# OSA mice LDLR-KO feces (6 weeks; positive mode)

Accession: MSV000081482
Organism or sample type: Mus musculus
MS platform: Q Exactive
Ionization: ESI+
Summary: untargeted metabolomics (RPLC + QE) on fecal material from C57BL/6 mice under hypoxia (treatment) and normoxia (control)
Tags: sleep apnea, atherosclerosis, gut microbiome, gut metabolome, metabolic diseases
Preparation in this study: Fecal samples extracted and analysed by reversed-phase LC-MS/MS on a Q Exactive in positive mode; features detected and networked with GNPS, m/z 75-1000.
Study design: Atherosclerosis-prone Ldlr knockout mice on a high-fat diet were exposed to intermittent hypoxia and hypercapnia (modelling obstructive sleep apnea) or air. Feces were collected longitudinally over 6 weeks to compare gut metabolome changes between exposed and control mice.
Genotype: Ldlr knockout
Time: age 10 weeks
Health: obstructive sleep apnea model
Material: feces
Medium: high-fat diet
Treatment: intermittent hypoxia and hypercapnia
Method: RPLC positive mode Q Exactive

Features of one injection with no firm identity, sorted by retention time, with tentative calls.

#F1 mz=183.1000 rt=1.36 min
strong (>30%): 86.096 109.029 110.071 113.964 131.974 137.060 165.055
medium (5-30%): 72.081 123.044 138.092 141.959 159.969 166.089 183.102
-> Ion formula probably C6H11N6O+. Some main peaks are unassigned, so the spectrum may be mixed.

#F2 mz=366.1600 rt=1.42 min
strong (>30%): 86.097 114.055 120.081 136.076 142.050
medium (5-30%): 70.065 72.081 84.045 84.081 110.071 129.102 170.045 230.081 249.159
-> By mass alone: 142.050 C6H8NO3+, 120.081 C8H10N+, 114.055 C5H8NO2+, 86.097 C5H12N+, 84.081 C5H10N+, 84.045 C4H6NO+, 72.081 C4H10N+, 70.065 C4H8N+.

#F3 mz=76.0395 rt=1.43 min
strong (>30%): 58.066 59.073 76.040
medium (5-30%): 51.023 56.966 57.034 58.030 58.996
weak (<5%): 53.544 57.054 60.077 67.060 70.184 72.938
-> The ion is C2H6NO2+. Some main peaks are unassigned, so the spectrum may be mixed.

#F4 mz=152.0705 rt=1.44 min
strong (>30%): 107.049 [C7H7O+ (CH3NO lost)] 107.086 110.060 [C6H8NO+ (C2H2O lost)]
medium (5-30%): 79.055 [C6H7+ (C2H3NO2 lost)] 93.070 [C7H9+ (CHNO2 lost)] 95.049 [C6H7O+ (C2H3NO lost)] 108.046 [C6H6NO+ (C2H4O lost)] 109.065 [C7H9O+ (HNCO lost)] 111.044 [C6H7O2+ (C2H3N lost)] 125.096 134.060 [C8H8NO+ (H2O lost)] 135.082 136.041 152.073
-> C8H10NO2+; most likely C8H9NO2 as [M+H]+. No structure assigned.
Chance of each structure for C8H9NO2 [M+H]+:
  Acetaminophen, CC(=O)Nc1ccc(O)cc1 (0.23)
  1,2,3,6-Tetrahydrophthalimide, O=C1NC(=O)C2CC=CCC12 (0.11)
  2-Acetamidophenol, CC(=O)Nc1ccccc1O (0.05)
  something else (0.61)

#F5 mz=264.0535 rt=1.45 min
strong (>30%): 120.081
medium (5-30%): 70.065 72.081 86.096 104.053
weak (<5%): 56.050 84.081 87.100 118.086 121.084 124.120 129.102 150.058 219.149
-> Tentative formulas, best first: C9H14NO6S+, score 0.75. Top candidate: [M+H]+ of C9H13NO6S. Under C9H14NO6S+: peaks explained: 120.081 C8H10N+, 104.053 C4H10NS+, 86.096 C5H12N+, 72.081 C4H10N+, 70.065 C4H8N+.

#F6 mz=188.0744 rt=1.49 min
strong (>30%): 84.081 [C5H10N+ (C3H4O2S lost)] 142.069 [C7H12NS+ (CH2O2 lost)] 162.055 188.074 [precursor]
medium (5-30%): 57.070 [C4H9+ (C4H5NO2S lost)] 58.995 [C2H3S+ (C6H11NO2 lost)] 85.084 86.006 [C3H4NS+ (C5H10O2 lost)] 86.990 [C3H3OS+ (C5H11NO lost)] 105.001 [C3H5O2S+ (C5H9N lost)] 143.072
weak (<5%): 76.040 [C2H6NO2+ (C6H8S lost)] 86.096 100.022
-> C8H14NO2S+; most likely C8H13NO2S as [M+H]+. No structure assigned. Likely class: Carboxylic acids and derivatives.

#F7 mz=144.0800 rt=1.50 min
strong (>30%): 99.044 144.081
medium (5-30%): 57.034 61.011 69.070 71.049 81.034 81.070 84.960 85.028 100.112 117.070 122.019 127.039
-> Losses from the precursor: HCN to 117.070. By mass alone: 117.070 C9H9+, 85.028 C4H5O2+, 81.070 C6H9+, 69.070 C5H9+.

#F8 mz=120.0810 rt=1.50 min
strong (>30%): 61.040 103.054 [C8H7+ (NH3 lost)] 120.081 [precursor]
medium (5-30%): 91.054 [C7H7+ (CH3N lost)] 93.070 [C7H9+ (HCN lost)] 95.049
weak (<5%): 56.050 [C3H6N+ (C5H4 lost)] 56.965 73.084 74.060 76.022 92.050 [C6H6N+ (C2H4 lost)] 102.055 104.058
-> The ion is C8H10N+.

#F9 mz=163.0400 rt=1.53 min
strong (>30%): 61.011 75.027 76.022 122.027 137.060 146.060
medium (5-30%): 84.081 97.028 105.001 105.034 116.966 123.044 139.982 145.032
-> By mass alone: 84.081 C5H10N+.

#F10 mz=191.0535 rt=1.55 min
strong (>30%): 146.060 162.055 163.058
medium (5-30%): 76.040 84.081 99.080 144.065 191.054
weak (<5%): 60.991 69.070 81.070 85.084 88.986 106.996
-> [M+H]+ of C10H7NO3; best candidate, uncertain: Kynurenic acid, O=C(O)c1cc(=O)c2ccccc2[nH]1. The selected precursor is its M+1 isotope peak.

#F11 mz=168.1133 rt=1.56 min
strong (>30%): 168.113 [precursor]
medium (5-30%): 98.096 [C6H12N+ (C2H2N2O lost)] 123.117 153.090
weak (<5%): 67.055 [C5H7+ (C3H7N3O lost)] 81.070 [C6H9+ (C2H5N3O lost)] 84.081 [C5H10N+ (C3H4N2O lost)] 95.085 [C7H11+ (CH3N3O lost)] 121.077 123.082 124.076 [C7H10NO+ (CH4N2 lost)] 140.118 [C7H14N3+ (CO lost)] 149.071 150.055
-> C8H14N3O+; most likely C8H13N3O as [M+H]+. No structure assigned.

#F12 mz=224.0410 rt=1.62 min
strong (>30%): 88.022 [C3H6NS+ (C4H8O3S lost)] 134.027 [C4H8NO2S+ (C3H6OS lost)]
medium (5-30%): 61.011 [C2H5S+ (C5H9NO3S lost)] 107.049 [C7H7O+ (H7NO2S2 lost)] 121.065 130.032 [C5H8NOS+ (C2H6O2S lost)] 135.031 176.038 [C6H10NO3S+ (CH4S lost)]
weak (<5%): 76.040 [C2H6NO2+ (C5H8OS2 lost)] 126.055 136.023 149.060 158.027 207.077
-> [M+H]+ of C7H13NO3S2; best candidate, uncertain: 2-acetamido-3-(methylsulfanylmethylsulfanyl)propanoic acid, CSCSCC(NC(C)=O)C(=O)O.
Chance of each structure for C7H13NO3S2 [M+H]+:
  2-acetamido-3-(methylsulfanylmethylsulfanyl)propanoic acid, CSCSCC(NC(C)=O)C(=O)O (0.67)
  something else (0.33)

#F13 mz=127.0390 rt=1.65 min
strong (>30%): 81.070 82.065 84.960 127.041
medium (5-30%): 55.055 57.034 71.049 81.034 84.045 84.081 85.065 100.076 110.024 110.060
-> Losses from the precursor: CH2O2 to 81.034. By mass alone: 57.034 C3H5O+, 55.055 C4H7+.

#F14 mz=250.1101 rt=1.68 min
strong (>30%): 72.081 [C4H10N+ (C6H10O4S lost)] 88.039 [C3H6NO2+ (C7H14O2S lost)] 120.045 [C7H6NO+ (C3H14O3S lost)] 122.027 [C3H8NO2S+ (C7H12O2 lost)] 147.055 164.037 [C5H10NO3S+ (C5H10O lost)]
medium (5-30%): 69.070 [C5H9+ (C5H11NO4S lost)] 70.065 [C4H8N+ (C6H12O4S lost)] 76.022 [C2H6NS+ (C8H14O4 lost)] 86.096 [C5H12N+ (C5H8O4S lost)] 120.081 [C8H10N+ (C2H10O4S lost)] 150.058 [C5H12NO2S+ (C5H8O2 lost)] 205.043 233.092
-> Ion formula probably C10H20NO4S+. Likely class: Carboxylic acids and derivatives.
Chance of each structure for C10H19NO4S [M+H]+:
  N-acetylfelinine*, CC(=O)NC(CSC(C)(C)CCO)C(=O)O (0.44)
  something else (0.56)

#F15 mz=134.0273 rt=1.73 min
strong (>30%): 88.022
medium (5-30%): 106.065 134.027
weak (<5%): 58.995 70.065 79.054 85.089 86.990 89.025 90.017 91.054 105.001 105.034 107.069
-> Losses from the precursor: CH2O2 to 88.022. Tentative formulas, best first: C4H8NO2S+, score 0.66. Top candidate: [M+H]+ of C4H7NO2S. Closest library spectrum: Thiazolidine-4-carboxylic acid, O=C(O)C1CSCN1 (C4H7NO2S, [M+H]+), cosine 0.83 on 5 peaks; too weak to name it.

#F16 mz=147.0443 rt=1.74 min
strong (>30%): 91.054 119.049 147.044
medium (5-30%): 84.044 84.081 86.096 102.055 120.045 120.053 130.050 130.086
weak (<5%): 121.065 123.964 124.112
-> Losses from the precursor: CO to 119.049. By mass alone: 91.054 C7H7+, 84.081 C5H10N+, 84.044 C4H6NO+.

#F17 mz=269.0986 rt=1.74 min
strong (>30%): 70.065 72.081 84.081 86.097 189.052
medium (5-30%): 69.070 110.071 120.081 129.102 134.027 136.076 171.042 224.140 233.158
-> By mass alone: 69.070 C5H9+.

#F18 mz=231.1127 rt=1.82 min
strong (>30%): 72.081 [C4H10N+ (C9H5NO2 lost)] 86.096 158.096 [C11H12N+ (C2H3NO2 lost)] 188.071 [C11H10NO2+ (C2H5N lost)] 214.087 [C13H12NO2+ (NH3 lost)]
medium (5-30%): 84.081 [C5H10N+ (C8H5NO2 lost)] 130.050 130.065 [C9H8N+ indolylmethyl (quinolinium)] 132.102 144.081 [C10H10N+ (C3H5NO2 lost)] 146.060 [C9H8NO+ (C4H7NO lost)] 159.100 168.081 [C12H10N+ (CH5NO2 lost)] 231.113 [precursor]
-> [M+H]+ of C13H14N2O2, probably Tetrahydroharman-3-carboxylic acid, CC1NC(C(=O)O)Cc2c1[nH]c1ccccc21.
Chance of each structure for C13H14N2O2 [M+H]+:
  Tetrahydroharman-3-carboxylic acid, CC1NC(C(=O)O)Cc2c1[nH]c1ccccc21 (0.89)
  something else (0.11)

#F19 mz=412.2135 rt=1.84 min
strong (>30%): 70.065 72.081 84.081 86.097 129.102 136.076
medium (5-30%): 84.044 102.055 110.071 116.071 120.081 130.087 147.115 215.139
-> By mass alone: 120.081 C8H10N+, 116.071 C5H10NO2+, 102.055 C4H8NO2+, 86.097 C5H12N+, 84.081 C5H10N+, 84.044 C4H6NO+, 72.081 C4H10N+, 70.065 C4H8N+.

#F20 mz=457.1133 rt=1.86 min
strong (>30%): 70.065 [C4H8N+] 72.081 [C4H10N+] 86.096 [C5H12N+] 129.102 [C6H13N2O+] 243.087 439.102 [C17H20N4O8P+ (H2O lost)]
medium (5-30%): 81.034 [C5H5O+] 84.081 [C5H10N+] 116.071 [C5H10NO2+] 120.081 [C8H10N+] 136.076 [C8H10NO+] 185.165 231.097 [C9H15N2O5+] 359.135 [C17H19N4O5+ (H3PO4 lost)]
-> [M+H]+ of C17H21N4O9P; best candidate, uncertain: flavin mononucleotide, Cc1cc2nc3c(O)nc(=O)nc-3n(CC(O)C(O)C(O)COP(=O)(O)O)c2cc1C.
Chance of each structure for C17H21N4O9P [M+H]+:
  flavin mononucleotide, Cc1cc2nc3c(O)nc(=O)nc-3n(CC(O)C(O)C(O)COP(=O)(O)O)c2cc1C (0.55)
  Cc1cc2nc3c(=O)[nH]c(=O)nc-3n(CC(O)C(OP(=O)(O)O)C(O)CO)c2cc1C (0.11)
  Cc1cc2nc3c(=O)[nH]c(=O)nc-3n(CC(O)C(O)C(CO)OP(=O)(O)O)c2cc1C (0.07)
  Cc1ccc2c(nc3c(=O)[nH]c(=O)nc-3n2CC(O)C(O)C(O)COP(=O)(O)O)c1C (0.06)
  Cc1cc2nc3c(=O)n(P(=O)(O)O)c(=O)nc-3n(CC(O)C(O)C(O)CO)c2cc1C (0.05)
  something else (0.16)

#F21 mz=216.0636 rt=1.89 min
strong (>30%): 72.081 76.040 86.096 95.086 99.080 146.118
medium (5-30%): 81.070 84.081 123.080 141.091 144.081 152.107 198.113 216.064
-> Ion formula probably C10H11NNaO3+. This ion alone may not settle the call.

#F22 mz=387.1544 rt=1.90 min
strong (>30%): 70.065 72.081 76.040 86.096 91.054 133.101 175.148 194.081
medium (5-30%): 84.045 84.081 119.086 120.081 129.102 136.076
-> By mass alone: 133.101 C10H13+, 120.081 C8H10N+, 119.086 C9H11+, 91.054 C7H7+, 86.096 C5H12N+, 84.081 C5H10N+, 84.045 C4H6NO+, 76.040 C2H6NO2+, 72.081 C4H10N+, 70.065 C4H8N+. Tentative formulas, best first: C20H23N2O6+, score 0.48. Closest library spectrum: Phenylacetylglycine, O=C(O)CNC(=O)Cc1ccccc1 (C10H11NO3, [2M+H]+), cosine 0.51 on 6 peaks; too weak to name it.

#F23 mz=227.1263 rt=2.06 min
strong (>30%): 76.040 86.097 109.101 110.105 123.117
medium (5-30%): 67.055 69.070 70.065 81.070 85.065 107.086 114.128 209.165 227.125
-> By mass alone: 123.117 C9H15+, 109.101 C8H13+, 107.086 C8H11+, 86.097 C5H12N+, 81.070 C6H9+, 76.040 C2H6NO2+, 70.065 C4H8N+, 69.070 C5H9+, 67.055 C5H7+.

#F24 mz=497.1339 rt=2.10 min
strong (>30%): 76.022 [C2H6NS+] 86.096 [C5H12N+] 130.050 [C5H8NO3+] 148.039 [C8H6NO2+] 172.060 [C7H10NO4+] 179.049 189.033 247.074 275.069
medium (5-30%): 70.065 [C4H8N+] 72.081 [C4H10N+] 84.081 [C5H10N+] 120.081 [C8H10N+] 136.076 [C8H10NO+]
-> C20H25N4O9S+; most likely C20H24N4O9S as [M+H]+. No structure assigned.
Chance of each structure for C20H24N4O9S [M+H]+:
  CC(=O)NC(CCC(=O)NC(CSC(=O)c1ccccc1NC=O)C(=O)NCC(=O)O)C(=O)O (in silico) (0.17)
  something else (0.83)

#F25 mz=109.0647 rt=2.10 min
strong (>30%): 79.054 [C6H7+ (CH2O lost)] 81.070 [C6H9+ (CO lost)] 87.004
medium (5-30%): 67.055 [C5H7+ (C2H2O lost)] 82.073 96.009 109.065 [precursor]
weak (<5%): 55.055 77.999 79.018 80.058 82.066 86.007 88.004
-> Ion formula probably C7H9O+. Possibly formed in the source.

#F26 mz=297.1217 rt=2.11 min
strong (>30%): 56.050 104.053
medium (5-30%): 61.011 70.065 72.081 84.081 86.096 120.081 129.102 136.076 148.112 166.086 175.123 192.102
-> By mass alone: 148.112 C10H14N+, 120.081 C8H10N+, 86.096 C5H12N+, 84.081 C5H10N+, 72.081 C4H10N+, 70.065 C4H8N+, 56.050 C3H6N+.

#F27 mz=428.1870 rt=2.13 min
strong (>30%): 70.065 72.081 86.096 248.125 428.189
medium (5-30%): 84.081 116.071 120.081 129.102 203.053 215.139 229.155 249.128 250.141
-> Losses from the precursor: C6H12O6 to 248.125. By mass alone: 120.081 C8H10N+, 116.071 C5H10NO2+, 86.096 C5H12N+, 84.081 C5H10N+, 72.081 C4H10N+, 70.065 C4H8N+. Tentative formulas, best first: C15H30N3O11+, score 0.11.

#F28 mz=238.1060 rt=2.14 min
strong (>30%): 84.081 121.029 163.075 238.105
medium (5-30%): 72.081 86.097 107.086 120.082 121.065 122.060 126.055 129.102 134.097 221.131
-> Losses from the precursor: C2H5NO2 to 163.075. Tentative formulas, best first: C12H16NO4+, score 0.59. Top candidate: [M+H]+ of C12H15NO4. Under C12H16NO4+: assigned ions: 163.075 C10H11O2+, 134.097 C9H12N+, 126.055 C6H8NO2+, 122.060 C7H8NO+, 121.065 C8H9O+, 121.029 C7H5O2+, 107.086 C8H11+, 86.097 C5H12N+, 84.081 C5H10N+, 72.081 C4H10N+.

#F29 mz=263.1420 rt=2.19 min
strong (>30%): 86.097 [C5H12N+ (C6H11NO3S lost)]
medium (5-30%): 70.065 [C4H8N+ (C7H15NO3S lost)] 72.081 [C4H10N+ (C7H13NO3S lost)] 87.100 104.053 [C4H10NS+ (C7H13NO3 lost)] 116.071 [C5H10NO2+ (C6H13NOS lost)] 120.081 [C8H10N+ (C3H13NO3S lost)] 150.058 [C5H12NO2S+ (C6H11NO lost)] 263.141 [precursor]
weak (<5%): 56.050 84.081 [C5H10N+ (C6H13NO3S lost)] 123.117 133.032 169.134
-> C11H23N2O3S+; most likely C11H22N2O3S as [M+H]+. No structure assigned.
Chance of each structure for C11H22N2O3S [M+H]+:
  Leu-met, CSCCC(NC(=O)C(N)CC(C)C)C(=O)O (0.17)
  H-Ile-Met-OH, CCC(C)C(N)C(=O)NC(CCSC)C(=O)O (0.07)
  something else (0.76)
